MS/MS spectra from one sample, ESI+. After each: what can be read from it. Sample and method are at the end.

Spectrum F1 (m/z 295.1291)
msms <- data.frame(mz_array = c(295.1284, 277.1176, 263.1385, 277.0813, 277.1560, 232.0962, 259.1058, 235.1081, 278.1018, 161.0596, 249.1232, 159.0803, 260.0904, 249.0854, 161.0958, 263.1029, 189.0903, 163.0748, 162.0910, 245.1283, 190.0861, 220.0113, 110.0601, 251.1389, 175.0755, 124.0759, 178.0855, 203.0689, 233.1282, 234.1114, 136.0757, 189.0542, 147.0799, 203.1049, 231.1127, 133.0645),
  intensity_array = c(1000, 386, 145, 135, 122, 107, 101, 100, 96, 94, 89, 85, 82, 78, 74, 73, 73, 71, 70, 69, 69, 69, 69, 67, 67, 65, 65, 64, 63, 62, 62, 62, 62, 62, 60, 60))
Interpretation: Ion formula probably C14H19N2O5+. Elutes at 1.5 min.

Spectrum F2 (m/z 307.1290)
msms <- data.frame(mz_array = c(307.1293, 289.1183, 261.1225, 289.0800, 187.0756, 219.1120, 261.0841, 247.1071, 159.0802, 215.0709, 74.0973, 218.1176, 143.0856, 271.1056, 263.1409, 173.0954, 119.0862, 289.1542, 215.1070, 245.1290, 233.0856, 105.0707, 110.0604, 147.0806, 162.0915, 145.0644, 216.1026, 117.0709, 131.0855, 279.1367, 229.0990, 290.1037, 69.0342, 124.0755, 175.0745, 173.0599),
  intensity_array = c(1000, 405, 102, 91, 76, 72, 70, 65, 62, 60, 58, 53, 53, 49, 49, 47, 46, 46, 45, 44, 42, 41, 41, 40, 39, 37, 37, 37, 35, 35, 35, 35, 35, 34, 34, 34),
  assignment = c("C15H19N2O5+ (precursor)", "C15H17N2O4+ (H2O lost)", NA, NA, "C12H11O2+", NA, NA, NA, "C11H11O+", "C13H11O3+ (C2H8N2O2 lost)", "C4H12N+", "C13H16NO2+ (C2H3NO3 lost)", "C11H11+", NA, "C14H19N2O3+ (CO2 lost)", NA, "C9H11+", NA, "C14H15O2+ (CH4N2O3 lost)", "C14H17N2O2+ (CH2O3 lost)", NA, "C8H9+", "C6H8NO+", "C10H11O+", "C10H12NO+", "C10H9O+", "C13H14NO2+ (C2H5NO3 lost)", "C9H9+", "C10H11+", NA, NA, "C15H16NO5+ (NH3 lost)", "C4H5O+", "C7H10NO+", NA, "C11H9O2+"))
Interpretation: C15H19N2O5+; most likely C15H18N2O5 as [M+H]+. No structure assigned. Elutes at 1.6 min.

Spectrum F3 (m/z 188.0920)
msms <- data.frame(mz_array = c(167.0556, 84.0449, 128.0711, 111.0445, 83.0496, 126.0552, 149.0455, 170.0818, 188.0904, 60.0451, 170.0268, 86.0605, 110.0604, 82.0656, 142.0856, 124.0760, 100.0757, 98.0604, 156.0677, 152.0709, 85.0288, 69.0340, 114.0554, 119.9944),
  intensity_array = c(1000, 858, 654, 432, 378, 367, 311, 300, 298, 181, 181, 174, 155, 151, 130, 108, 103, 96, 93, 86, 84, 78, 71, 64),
  assignment = c(NA, "C4H6NO+", "C6H10NO2+ (C2H4O2 lost)", "C6H7O2+ (C2H7NO2 lost)", "C5H7O+", "C6H8NO2+ (C2H6O2 lost)", NA, "C8H12NO3+ (H2O lost)", "C8H14NO4+ (precursor)", "C2H6NO+", NA, "C4H8NO+", "C6H8NO+ (C2H6O3 lost)", "C5H8N+", NA, "C7H10NO+ (CH2O2 + H2O lost)", "C5H10NO+ (C3H4O3 lost)", "C5H8NO+ (C3H6O3 lost)", NA, "C8H10NO2+ (2 H2O lost)", "C4H5O2+", "C4H5O+", "C5H8NO2+ (C3H6O2 lost)", NA))
Interpretation: Ion formula C8H14NO4+; adduct and structure open. Class: Organooxygen compounds. Elutes at 1.4 min.
Candidates for C8H15NO5 [M+H-H2O]+, with the chance of each: 2-(Acetylamino)-2,6-Dideoxy-Alpha-Galactopyranose, CC(=O)NC1C(O)OC(C)C(O)C1O 0.30; 3-acetamido-3,6-dideoxy-glucose, CC(=O)NC1C(O)C(C)OC(O)C1O 0.17; other 0.53

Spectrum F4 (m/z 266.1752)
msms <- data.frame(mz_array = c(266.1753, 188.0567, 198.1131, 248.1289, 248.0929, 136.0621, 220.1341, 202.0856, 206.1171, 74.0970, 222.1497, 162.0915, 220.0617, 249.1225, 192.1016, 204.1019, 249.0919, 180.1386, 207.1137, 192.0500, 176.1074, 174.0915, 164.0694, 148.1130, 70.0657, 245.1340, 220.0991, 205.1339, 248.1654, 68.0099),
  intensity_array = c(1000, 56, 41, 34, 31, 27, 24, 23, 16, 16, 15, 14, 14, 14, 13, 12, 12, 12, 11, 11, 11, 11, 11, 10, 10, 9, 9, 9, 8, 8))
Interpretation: Ion formula C15H24NO3+; adduct and structure open. This scan alone may not settle the call. Elutes at 1.4 min.

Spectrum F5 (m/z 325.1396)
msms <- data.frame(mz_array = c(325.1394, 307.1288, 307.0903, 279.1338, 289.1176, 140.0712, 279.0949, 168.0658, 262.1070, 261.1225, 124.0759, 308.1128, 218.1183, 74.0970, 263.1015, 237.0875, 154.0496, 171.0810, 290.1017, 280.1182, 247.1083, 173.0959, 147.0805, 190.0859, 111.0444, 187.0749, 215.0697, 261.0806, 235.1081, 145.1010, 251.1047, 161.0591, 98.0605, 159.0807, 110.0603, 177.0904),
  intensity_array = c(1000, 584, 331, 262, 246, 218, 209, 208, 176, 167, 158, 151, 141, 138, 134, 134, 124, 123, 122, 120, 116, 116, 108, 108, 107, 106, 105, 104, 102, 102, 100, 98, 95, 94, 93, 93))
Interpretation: Ion formula C15H21N2O6+; adduct and structure open. This scan alone may not settle the call. Elutes at 1.5 min.

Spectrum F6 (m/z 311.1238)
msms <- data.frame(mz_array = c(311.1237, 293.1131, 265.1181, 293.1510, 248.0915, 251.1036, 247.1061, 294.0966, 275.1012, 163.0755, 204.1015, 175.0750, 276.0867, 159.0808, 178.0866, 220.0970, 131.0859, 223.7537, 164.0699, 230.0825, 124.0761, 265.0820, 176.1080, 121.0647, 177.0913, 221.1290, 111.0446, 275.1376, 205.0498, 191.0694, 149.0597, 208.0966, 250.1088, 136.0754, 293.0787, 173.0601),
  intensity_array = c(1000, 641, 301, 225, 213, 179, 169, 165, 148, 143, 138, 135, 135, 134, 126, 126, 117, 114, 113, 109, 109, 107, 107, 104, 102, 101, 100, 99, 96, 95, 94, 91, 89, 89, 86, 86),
  assignment = c("C14H19N2O6+ (precursor)", NA, NA, NA, NA, "C12H15N2O4+ (C2H4O2 lost)", NA, NA, NA, "C10H11O2+", NA, "C11H11O2+", "C14H14NO5+ (H2O + NH3 lost)", "C11H11O+", "C10H12NO2+", "C12H14NO3+ (C2H5NO3 lost)", "C10H11+", NA, NA, "C13H12NO3+ (CH7NO3 lost)", "C7H10NO+", "C12H13N2O5+ (C2H6O lost)", "C11H14NO+", "C8H9O+", "C11H13O2+", "C12H17N2O2+ (C2H2O4 lost)", "C6H7O2+", NA, "C11H9O4+", NA, "C9H9O2+", "C11H14NO3+", "C13H16NO4+ (CH3NO2 lost)", "C8H10NO+", NA, "C11H9O2+"))
Interpretation: C14H19N2O6+; most likely C14H18N2O6 as [M+H]+. No structure assigned. Elutes at 1.5 min.

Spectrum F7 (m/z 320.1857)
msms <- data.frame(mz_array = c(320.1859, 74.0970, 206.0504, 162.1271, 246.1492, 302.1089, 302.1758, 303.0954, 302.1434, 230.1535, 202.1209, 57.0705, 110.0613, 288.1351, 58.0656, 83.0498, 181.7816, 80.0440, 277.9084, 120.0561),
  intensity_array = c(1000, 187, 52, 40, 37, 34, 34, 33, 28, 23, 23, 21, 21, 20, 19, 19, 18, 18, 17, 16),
  assignment = c("C18H26NO4+ (precursor)", "C4H12N+", NA, NA, "C15H20NO2+ (C3H6O2 lost)", NA, "C18H24NO3+ (H2O lost)", NA, NA, NA, NA, "C4H9+", "C6H8NO+", NA, "C3H8N+", "C5H7O+", NA, NA, NA, NA))
Interpretation: Ion formula probably C18H26NO4+. Elutes at 1.5 min.

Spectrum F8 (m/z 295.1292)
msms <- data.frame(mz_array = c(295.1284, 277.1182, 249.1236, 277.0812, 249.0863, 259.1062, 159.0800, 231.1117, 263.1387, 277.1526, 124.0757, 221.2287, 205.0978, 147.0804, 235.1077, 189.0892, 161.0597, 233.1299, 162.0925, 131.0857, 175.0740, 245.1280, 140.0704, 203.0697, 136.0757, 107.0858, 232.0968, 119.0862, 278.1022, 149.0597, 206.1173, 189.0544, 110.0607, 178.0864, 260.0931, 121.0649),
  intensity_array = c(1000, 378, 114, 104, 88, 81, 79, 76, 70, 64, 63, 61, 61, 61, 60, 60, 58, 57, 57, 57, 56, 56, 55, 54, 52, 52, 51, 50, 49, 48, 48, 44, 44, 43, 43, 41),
  assignment = c("C14H19N2O5+ (precursor)", NA, "C13H17N2O3+ (CH2O2 lost)", NA, NA, NA, "C11H11O+", NA, NA, NA, "C7H10NO+", NA, "C11H13N2O2+ (C3H6O3 lost)", "C10H11O+", "C12H15N2O3+ (C2H4O2 lost)", NA, "C10H9O2+", "C13H17N2O2+ (CH2O3 lost)", "C10H12NO+", "C10H11+", NA, NA, "C7H10NO2+", NA, "C8H10NO+", "C8H11+", "C13H14NO3+ (CH5NO2 lost)", "C9H11+", NA, "C9H9O2+", "C12H16NO2+ (C2H3NO3 lost)", "C11H9O3+", "C6H8NO+", "C10H12NO2+", "C14H14NO4+ (H2O + NH3 lost)", "C8H9O+"))
Interpretation: Ion formula C14H19N2O5+; adduct and structure open. Elutes at 1.4 min.

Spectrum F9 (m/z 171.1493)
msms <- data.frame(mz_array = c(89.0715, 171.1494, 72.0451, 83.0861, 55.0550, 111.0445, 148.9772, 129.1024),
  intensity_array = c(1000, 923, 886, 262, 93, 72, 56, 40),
  assignment = c("C3H9N2O+ (C6H10 lost)", "C9H19N2O+ (precursor)", "C3H6NO+ (C6H13N lost)", "C6H11+ (C3H8N2O lost)", "C4H7+", NA, NA, "C6H13N2O+ (C3H6 lost)"))
Interpretation: C9H19N2O+; most likely C9H18N2O as [M+H]+. No structure assigned. Elutes at 1.5 min.
Candidates for C9H18N2O [M+H]+, with the chance of each: 3-Cyclohexyl-1,1-dimethylurea, CN(C)C(=O)NC1CCCCC1 0.14; other 0.86

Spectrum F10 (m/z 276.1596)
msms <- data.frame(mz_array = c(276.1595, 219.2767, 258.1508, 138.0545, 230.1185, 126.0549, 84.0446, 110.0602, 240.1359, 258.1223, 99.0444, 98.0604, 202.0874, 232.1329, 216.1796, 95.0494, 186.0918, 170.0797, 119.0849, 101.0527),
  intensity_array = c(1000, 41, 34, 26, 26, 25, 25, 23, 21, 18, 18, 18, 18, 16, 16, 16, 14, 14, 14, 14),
  assignment = c("C16H22NO3+ (precursor)", NA, NA, "C7H8NO2+", "C14H16NO2+ (C2H6O lost)", "C6H8NO2+", "C4H6NO+", "C6H8NO+", NA, NA, "C5H7O2+", "C5H8NO+", "C12H12NO2+ (C4H10O lost)", NA, NA, "C6H7O+", "C12H12NO+ (C4H10O2 lost)", NA, NA, NA))
Interpretation: Ion formula probably C16H22NO3+. Elutes at 1.5 min.
Candidates for C16H21NO3 [M+H]+, with the chance of each: C=CCN1C(=O)C2C3CC(C2C1=O)C1(CCCC)OC31 0.05; C=CCN1C(=O)C2C3CC(C2C1=O)C1(C(C)(C)C)OC31 0.05; CC(C)=C1C(=O)Nc2cc(CC(O)C(C)(C)O)ccc21 0.04; other 0.86

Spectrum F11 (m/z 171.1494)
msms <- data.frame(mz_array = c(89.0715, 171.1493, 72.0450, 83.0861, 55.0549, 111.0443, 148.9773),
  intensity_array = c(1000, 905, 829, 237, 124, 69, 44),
  assignment = c("C3H9N2O+ (C6H10 lost)", "C9H19N2O+ (precursor)", "C3H6NO+ (C6H13N lost)", "C6H11+ (C3H8N2O lost)", "C4H7+", NA, NA))
Interpretation: C9H19N2O+; most likely C9H18N2O as [M+H]+. No structure assigned. Elutes at 1.4 min.
Candidates for C9H18N2O [M+H]+, with the chance of each: 3-Cyclohexyl-1,1-dimethylurea, CN(C)C(=O)NC1CCCCC1 0.14; other 0.86

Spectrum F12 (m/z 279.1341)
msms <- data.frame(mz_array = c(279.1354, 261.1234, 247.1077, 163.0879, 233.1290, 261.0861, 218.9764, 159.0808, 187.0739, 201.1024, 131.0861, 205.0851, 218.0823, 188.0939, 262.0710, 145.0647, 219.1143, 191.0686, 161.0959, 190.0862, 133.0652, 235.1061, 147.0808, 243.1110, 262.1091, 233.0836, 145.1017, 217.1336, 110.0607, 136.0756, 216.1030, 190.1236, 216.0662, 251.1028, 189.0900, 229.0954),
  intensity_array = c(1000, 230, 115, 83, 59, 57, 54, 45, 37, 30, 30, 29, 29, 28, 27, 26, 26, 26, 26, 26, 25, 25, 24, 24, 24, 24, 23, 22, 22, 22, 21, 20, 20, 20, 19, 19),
  assignment = c("C14H19N2O4+ (precursor)", "C14H17N2O3+ (H2O lost)", "C13H15N2O3+ (CH4O lost)", "C9H11N2O+", "C13H17N2O2+ (CH2O2 lost)", NA, NA, "C11H11O+", NA, "C12H13N2O+ (C2H6O3 lost)", "C10H11+", NA, "C12H12NO3+ (C2H7NO lost)", NA, NA, "C10H9O+", "C12H15N2O2+ (C2H4O2 lost)", NA, "C11H13O+", "C11H12NO2+ (C3H7NO2 lost)", "C9H9O+", NA, "C10H11O+", NA, "C14H16NO4+ (NH3 lost)", NA, "C11H13+", "C13H17N2O+ (CH2O3 lost)", "C6H8NO+", "C8H10NO+", "C13H14NO2+ (CH5NO2 lost)", "C12H16NO+ (C2H3NO3 lost)", "C12H10NO3+ (C2H9NO lost)", "C12H15N2O4+ (C2H4 lost)", NA, NA))
Interpretation: Ion formula probably C14H19N2O4+. Elutes at 1.6 min.

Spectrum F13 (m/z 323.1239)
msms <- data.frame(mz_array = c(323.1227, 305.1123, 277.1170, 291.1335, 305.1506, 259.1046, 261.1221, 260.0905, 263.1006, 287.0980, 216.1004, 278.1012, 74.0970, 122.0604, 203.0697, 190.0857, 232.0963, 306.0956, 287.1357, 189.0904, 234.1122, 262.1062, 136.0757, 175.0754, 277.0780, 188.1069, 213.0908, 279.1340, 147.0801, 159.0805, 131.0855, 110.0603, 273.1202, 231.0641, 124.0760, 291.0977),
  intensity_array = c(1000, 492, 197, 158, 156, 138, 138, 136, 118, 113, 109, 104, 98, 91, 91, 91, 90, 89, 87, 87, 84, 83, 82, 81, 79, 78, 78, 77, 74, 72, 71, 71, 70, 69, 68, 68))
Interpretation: Neutral losses: CH4O to 291.0977, CO2 to 279.1340. Low-mass fragments fit 136.0757 C8H10NO+, 131.0855 C10H11+, 124.0760 C7H10NO+, 122.0604 C7H8NO+, 110.0603 C6H8NO+, 74.0970 C4H12N+. Commonly read as 136.0757 (tyrosine immonium), though other structures fit. Elutes at 1.5 min.

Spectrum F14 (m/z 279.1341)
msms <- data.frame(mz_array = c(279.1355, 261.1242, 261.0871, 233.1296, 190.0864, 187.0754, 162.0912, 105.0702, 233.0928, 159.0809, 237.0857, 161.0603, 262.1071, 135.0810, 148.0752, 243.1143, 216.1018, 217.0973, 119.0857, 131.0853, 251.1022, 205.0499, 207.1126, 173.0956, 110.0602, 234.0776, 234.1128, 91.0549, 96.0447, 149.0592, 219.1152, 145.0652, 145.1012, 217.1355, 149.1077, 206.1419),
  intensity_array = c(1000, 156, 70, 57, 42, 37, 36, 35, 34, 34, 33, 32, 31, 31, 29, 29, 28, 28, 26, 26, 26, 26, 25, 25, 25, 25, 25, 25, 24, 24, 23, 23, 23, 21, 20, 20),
  assignment = c("C14H19N2O4+ (precursor)", "C14H17N2O3+ (H2O lost)", NA, "C13H17N2O2+ (CH2O2 lost)", "C11H12NO2+ (C3H7NO2 lost)", "C12H11O2+ (C2H8N2O2 lost)", "C10H12NO+", "C8H9+", "C12H13N2O3+ (C2H6O lost)", "C11H11O+", NA, "C10H9O2+", NA, "C9H11O+", NA, "C14H15N2O2+ (2 H2O lost)", "C13H14NO2+ (CH5NO2 lost)", "C12H13N2O2+ (C2H6O2 lost)", "C9H11+", "C10H11+", NA, "C11H9O4+ (C3H10N2 lost)", "C11H15N2O2+ (C3H4O2 lost)", NA, "C6H8NO+", "C12H12NO4+ (C2H7N lost)", "C13H16NO3+ (CH3NO lost)", "C7H7+", "C5H6NO+", NA, NA, "C10H9O+", "C11H13+", NA, "C9H13N2+", "C12H18N2O+•"))
Interpretation: C14H19N2O4+; most likely C14H18N2O4 as [M+H]+. No structure assigned. Elutes at 1.5 min.
Candidates for C14H18N2O4 [M+H]+, with the chance of each: C=CCC1(C(C)C#CC(C)O)C(=O)NC(=O)N(C)C1=O 0.14; other 0.86

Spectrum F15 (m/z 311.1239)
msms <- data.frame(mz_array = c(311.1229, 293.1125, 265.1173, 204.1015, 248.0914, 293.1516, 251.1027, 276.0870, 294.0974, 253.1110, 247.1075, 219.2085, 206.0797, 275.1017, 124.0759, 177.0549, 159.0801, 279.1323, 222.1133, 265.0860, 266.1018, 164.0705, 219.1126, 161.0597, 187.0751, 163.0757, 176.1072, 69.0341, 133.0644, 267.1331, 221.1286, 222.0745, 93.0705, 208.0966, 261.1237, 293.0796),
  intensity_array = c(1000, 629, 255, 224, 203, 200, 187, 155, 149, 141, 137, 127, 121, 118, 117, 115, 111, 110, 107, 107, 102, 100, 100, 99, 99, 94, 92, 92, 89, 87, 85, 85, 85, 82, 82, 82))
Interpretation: Neutral losses: NH3 to 294.0974, H2O + NH3 to 276.0870, C2H4O2 to 251.1027, CH2O2 + H2O to 247.1075. Low-mass fragments fit 124.0759 C7H10NO+, 93.0705 C7H9+, 69.0341 C4H5O+. Elutes at 1.4 min.

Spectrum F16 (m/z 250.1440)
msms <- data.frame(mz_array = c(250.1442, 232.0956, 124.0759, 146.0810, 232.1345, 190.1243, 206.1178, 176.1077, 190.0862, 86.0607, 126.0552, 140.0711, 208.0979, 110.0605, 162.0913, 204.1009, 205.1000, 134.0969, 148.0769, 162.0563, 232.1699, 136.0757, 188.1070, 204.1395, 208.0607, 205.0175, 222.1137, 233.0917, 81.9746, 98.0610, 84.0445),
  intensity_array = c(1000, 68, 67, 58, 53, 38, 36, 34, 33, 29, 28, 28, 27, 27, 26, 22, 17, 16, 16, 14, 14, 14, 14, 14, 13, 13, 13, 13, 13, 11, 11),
  assignment = c("C14H20NO3+ (precursor)", NA, "C7H10NO+", "C6H12NO3+", "C14H18NO2+ (H2O lost)", "C12H16NO+ (C2H4O2 lost)", "C12H16NO2+ (C2H4O lost)", "C11H14NO+ (C3H6O2 lost)", "C11H12NO2+ (C3H8O lost)", "C4H8NO+", "C6H8NO2+", "C7H10NO2+", "C11H14NO3+ (C3H6 lost)", "C6H8NO+", "C10H12NO+ (C4H8O2 lost)", NA, NA, "C9H12N+", "C9H10NO+", "C9H8NO2+ (C5H12O lost)", NA, "C8H10NO+", "C12H14NO+ (C2H6O2 lost)", "C13H18NO+ (CH2O2 lost)", NA, NA, "C12H16NO3+ (C2H4 lost)", NA, NA, "C5H8NO+", "C4H6NO+"))
Interpretation: Ion formula C14H20NO3+; adduct and structure open. Elutes at 1.4 min.

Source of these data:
Source given for the study: environmental samples
Acquired on: Q Exactive HF
Preparation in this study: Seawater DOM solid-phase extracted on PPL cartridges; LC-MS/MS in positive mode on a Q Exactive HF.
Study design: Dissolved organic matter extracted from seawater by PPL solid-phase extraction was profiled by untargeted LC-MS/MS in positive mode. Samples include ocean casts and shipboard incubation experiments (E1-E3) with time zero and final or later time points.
Material: seawater dissolved organic matter
Method: LC-MS/MS positive mode, Q Exactive HF
Extract: PPL solid-phase extraction
Setting: incubation experiment E1
Title: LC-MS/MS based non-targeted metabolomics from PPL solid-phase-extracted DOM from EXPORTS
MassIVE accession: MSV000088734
